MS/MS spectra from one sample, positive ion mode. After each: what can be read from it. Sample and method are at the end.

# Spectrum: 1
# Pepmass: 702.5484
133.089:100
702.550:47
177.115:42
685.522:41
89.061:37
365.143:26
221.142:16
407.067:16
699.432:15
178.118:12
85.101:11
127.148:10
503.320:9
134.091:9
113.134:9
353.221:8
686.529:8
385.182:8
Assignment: Mass differences fit NH3 to 685.522. By mass alone: 127.148 C9H19+, 85.101 C6H13+. Formula candidates: C39H76NO9+ (72% of fragment height). RT 436 s.

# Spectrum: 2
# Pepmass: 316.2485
149.059:100 C9H9O2+
105.033:40 C7H5O+
85.029:21 C4H5O2+
150.063:11
316.250:3 C17H34NO4+ (precursor)
106.037:3
144.102:2
257.176:2
Assignment: Tentative composition C17H34NO4+. (p = 0.69). RT 300 s.

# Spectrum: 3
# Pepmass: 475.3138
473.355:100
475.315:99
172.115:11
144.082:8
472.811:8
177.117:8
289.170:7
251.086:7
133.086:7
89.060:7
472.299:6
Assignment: By mass alone: 144.082 C10H10N+, 89.060 C4H9O2+. RT 439 s.

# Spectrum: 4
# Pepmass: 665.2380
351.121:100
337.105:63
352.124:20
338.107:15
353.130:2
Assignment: Formula candidates: C39H37O10+ (100% of fragment height). RT 381 s.

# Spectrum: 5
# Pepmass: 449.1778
449.179:100 C21H30NaO9+ (precursor)
333.095:28 C15H18NaO7+
334.099:7
149.061:5 C9H9O2+
447.236:4
241.141:4 C11H22NaO4+
245.140:4 C12H21O5+
233.079:3
139.112:3 C9H15O+
125.097:3 C8H13O+
388.212:3
203.125:3
Assignment: Tentative composition C21H30NaO9+. (p = 0.73). RT 304 s.

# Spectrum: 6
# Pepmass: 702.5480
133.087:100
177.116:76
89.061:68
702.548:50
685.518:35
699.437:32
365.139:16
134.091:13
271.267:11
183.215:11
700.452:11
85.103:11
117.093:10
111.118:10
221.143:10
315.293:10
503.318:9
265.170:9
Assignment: Mass differences fit NH3 to 685.518. By mass alone: 111.118 C8H15+. RT 440 s.

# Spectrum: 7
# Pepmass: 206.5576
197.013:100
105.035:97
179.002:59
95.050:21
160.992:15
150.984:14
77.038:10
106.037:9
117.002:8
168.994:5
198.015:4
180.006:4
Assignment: Unknown. RT 363 s.

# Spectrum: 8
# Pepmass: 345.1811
105.034:100 C7H5O+
163.076:76 C10H11O2+
345.182:40 C15H31NaO5P+ (precursor)
215.023:16
289.121:16
106.038:9
164.081:7
179.001:4
233.055:4
Assignment: C15H31NaO5P+; most likely C15H31O5P as [M+Na]+. No structure assigned. Likely class: Organic phosphonic acids and derivatives. This scan alone may not settle the call. (p = 0.71). RT 388 s.
Ranked candidates for C15H31O5P [M+Na]+: butyl 3-dibutoxyphosphorylpropanoate, CCCCOC(=O)CCP(=O)(OCCCC)OCCCC: 0.33 | butyl 2-dibutoxyphosphorylpropanoate, CCCCOC(=O)C(C)P(=O)(OCCCC)OCCCC: 0.05 | something else: 0.62

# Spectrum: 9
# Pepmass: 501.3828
501.383:100 C34H49N2O+ (precursor)
105.034:3 C7H5O+
499.360:2
Assignment: Tentative composition C34H49N2O+. (p = 0.53). RT 475 s.

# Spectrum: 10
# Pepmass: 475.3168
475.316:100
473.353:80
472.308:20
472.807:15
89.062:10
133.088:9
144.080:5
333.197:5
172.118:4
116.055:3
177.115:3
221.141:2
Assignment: Tentative composition C27H43N2O5+. The call may need more than this one scan. RT 441 s.

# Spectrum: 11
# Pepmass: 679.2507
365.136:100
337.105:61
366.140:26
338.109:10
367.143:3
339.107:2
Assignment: Formula candidates: C33H44O13P+ (100% of fragment height); C38H40NaO10+ (96% of fragment height). RT 333 s.

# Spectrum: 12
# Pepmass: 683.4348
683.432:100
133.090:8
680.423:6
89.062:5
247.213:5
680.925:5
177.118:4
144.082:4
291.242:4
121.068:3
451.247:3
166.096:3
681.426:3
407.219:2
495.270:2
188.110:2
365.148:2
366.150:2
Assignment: Tentative composition C35H64NaO11+. This scan alone may not settle the call. RT 419 s.

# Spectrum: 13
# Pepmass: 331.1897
149.060:100 C9H9O2+
105.033:40 C7H5O+
150.063:10
106.036:4
215.027:3
331.189:3 C18H28NaO4+ (precursor)
197.013:2
Assignment: Tentatively 2-(2-heptoxyethoxy)ethyl benzoate, CCCCCCCOCCOCCOC(=O)c1ccccc1 (C18H28O4, [M+Na]+). (p = 0.58). RT 386 s.
Ranked candidates for C18H28O4 [M+Na]+: 2-(2-heptoxyethoxy)ethyl benzoate, CCCCCCCOCCOCCOC(=O)c1ccccc1: 0.58 | something else: 0.42

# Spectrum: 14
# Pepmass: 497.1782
497.180:100 C25H30NaO9+ (precursor)
233.078:14 C11H14NaO4+
261.109:11 C13H18NaO4+
381.095:7 C19H18NaO7+
267.048:3
494.276:3
337.107:3 C20H17O5+
285.058:3
Assignment: Tentative composition C25H30NaO9+. (p = 0.67). RT 338 s.

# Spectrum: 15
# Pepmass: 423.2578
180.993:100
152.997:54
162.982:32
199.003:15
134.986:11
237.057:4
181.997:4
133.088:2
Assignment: Tentative composition C19H36N4NaO5+. The call may need more than this one scan. Some main peaks are unassigned, so the spectrum may be mixed. RT 453 s.

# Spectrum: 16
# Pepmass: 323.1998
137.000:100 C3H6O4P+
155.011:15 C3H8O5P+
109.005:13 C2H6O3P+
197.013:7
215.023:6
211.074:4
179.004:3
138.002:3
Assignment: Likely butyl 3-dibutoxyphosphorylpropanoate, CCCCOC(=O)CCP(=O)(OCCCC)OCCCC (C15H31O5P, [M+H]+). Likely class: Organic phosphonic acids and derivatives. (p = 0.71). RT 389 s.
Ranked candidates for C15H31O5P [M+H]+: butyl 3-dibutoxyphosphorylpropanoate, CCCCOC(=O)CCP(=O)(OCCCC)OCCCC: 0.71 | something else: 0.29

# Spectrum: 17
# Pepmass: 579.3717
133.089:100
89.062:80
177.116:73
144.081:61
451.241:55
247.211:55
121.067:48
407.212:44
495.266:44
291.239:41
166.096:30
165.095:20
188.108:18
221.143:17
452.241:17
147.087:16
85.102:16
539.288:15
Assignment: By mass alone: 144.081 C10H10N+, 85.102 C6H13+. RT 416 s.

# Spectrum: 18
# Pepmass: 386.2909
386.292:100 C21H40NO5+ (precursor)
95.086:48 C7H11+
109.101:41 C8H13+
183.175:28 C12H23O+
165.165:25 C12H21+
144.101:15 C7H14NO2+
123.116:11 C9H15+
81.070:10 C6H9+
83.086:8 C6H11+
97.101:5 C7H13+
85.028:4 C4H5O2+
184.178:4
145.050:4 C6H9O4+
327.216:3 C18H31O5+ (loss of C3H9N)
166.167:3
110.105:3
96.088:2
67.054:2
Assignment: C21H40NO5+; most likely C21H39NO5 as [M+H]+. No structure assigned. (p = 0.85). RT 327 s.

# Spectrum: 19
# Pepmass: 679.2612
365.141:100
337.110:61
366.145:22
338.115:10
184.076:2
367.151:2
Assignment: Formula candidates: C33H43O15+ (92% of fragment height). RT 486 s.

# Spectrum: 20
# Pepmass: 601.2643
365.135:100
299.139:79 C17H19N2O3+
261.110:26
285.126:14 C21H17O+
300.140:13
407.059:13 C19H11N4O7+
303.140:10
366.138:10
243.112:8 C14H15N2O2+
337.098:8 C22H13N2O2+
143.105:8
247.089:6
423.325:6
272.111:6
599.302:5
301.123:5 C21H17O2+
262.115:5
287.138:5 C16H19N2O3+
Assignment: Tentative composition C33H37N4O7+. Likely class: Tetrapyrroles and derivatives. This scan alone may not settle the call. (p = 0.75). RT 296 s.
Ranked candidates for C33H36N4O7 [M+H]+: C=CC1=C(C)C(=Cc2[nH]c(Cc3[nH]c(C=C4NC(=O)C(C)=C4C=C)c(C)c3CCC(=O)O)c(CCC(=O)O)c2C)[NH+]([O-])C1=O: 0.07 | C=CC1=C(C)C(=Cc2[nH]c(Cc3[nH]c(C=C4NC(=O)C(C)=C4C4CO4)c(C)c3CCC(=O)O)c(CCC(=O)O)c2C)NC1=O (in silico): 0.05 | something else: 0.88

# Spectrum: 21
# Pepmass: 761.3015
299.140:100 C17H19N2O3+
475.172:53
300.143:22
476.171:10 C27H26NO7+
299.094:3
477.174:3
301.146:2
Assignment: Tentatively Bilirubin glucuronide, C=CC1=C(C)C(=Cc2[nH]c(Cc3[nH]c(C=C4NC(=O)C(C)=C4C=C)c(C)c3CCC(=O)O)c(CCC(=O)OC3OC(C(=O)O)C(O)C(O)C3O)c2C)NC1=O or a related isomer (C39H44N4O12, [M+H]+). Likely class: Tetrapyrroles and derivatives. (p = 0.53). RT 336 s.
Ranked candidates for C39H44N4O12 [M+H]+: Bilirubin glucuronide, C=CC1=C(C)C(=Cc2[nH]c(Cc3[nH]c(C=C4NC(=O)C(C)=C4C=C)c(C)c3CCC(=O)O)c(CCC(=O)OC3OC(C(=O)O)C(O)C(O)C3O)c2C)NC1=O: 0.23 | mono(glucosyluronic acid)bilirubin, C=CC1=C(C)C(=Cc2[nH]c(Cc3[nH]c(C=C4NC(=O)C(C)=C4C=C)c(C)c3CCC(=O)OC3OC(C(=O)O)C(O)C(O)C3O)c(CCC(=O)O)c2C)NC1=O: 0.21 | C=CC1=C(C)C(=Cc2[nH]c(Cc3[nH]c(C=C4NC(=O)C(C)=C4C=C)c(C)c3CCC(=O)O)c(CCC(=O)OC3C(O)C(O)OC(C(=O)O)C3O)c2C)NC1=O: 0.03 | C=CC1=C(C)C(=Cc2[nH]c(Cc3[nH]c(C=C4NC(=O)C(C)=C4C=C)c(C)c3CCC(=O)O)c(CCC(=O)OC3C(O)OC(C(=O)O)C(O)C3O)c2C)NC1=O: 0.03 | something else: 0.50

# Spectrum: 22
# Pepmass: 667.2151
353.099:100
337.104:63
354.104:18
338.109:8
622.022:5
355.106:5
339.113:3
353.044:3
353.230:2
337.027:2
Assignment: Formula candidates: C36H36NaO11+ (90% of fragment height). RT 311 s.

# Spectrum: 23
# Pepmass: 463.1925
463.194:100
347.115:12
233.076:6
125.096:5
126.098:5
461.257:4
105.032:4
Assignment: Tentative composition C22H32NaO9+. This scan alone may not settle the call. RT 319 s.

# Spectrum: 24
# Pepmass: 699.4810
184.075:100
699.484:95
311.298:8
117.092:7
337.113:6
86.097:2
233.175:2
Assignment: Formula candidates: C47H60FN4+ (88% of fragment height). RT 539 s.

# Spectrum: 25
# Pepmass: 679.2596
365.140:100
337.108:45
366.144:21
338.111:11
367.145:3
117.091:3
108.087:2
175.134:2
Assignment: Formula candidates: C33H43O15+ (89% of fragment height). If right, neutral C33H42O15, [M+H]+. Assuming C33H43O15+: peaks explained: 365.140 C22H21O5+, 337.108 C20H17O5+. RT 542 s.

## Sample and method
Species: Homo sapiens
Mass spectrometer: maXis
Preparation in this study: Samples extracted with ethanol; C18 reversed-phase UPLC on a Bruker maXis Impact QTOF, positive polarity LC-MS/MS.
Method: C18 RP-UPLC maXis Impact positive mode
Material: feces
Clinical group: healthy late preterm infant
Keywords: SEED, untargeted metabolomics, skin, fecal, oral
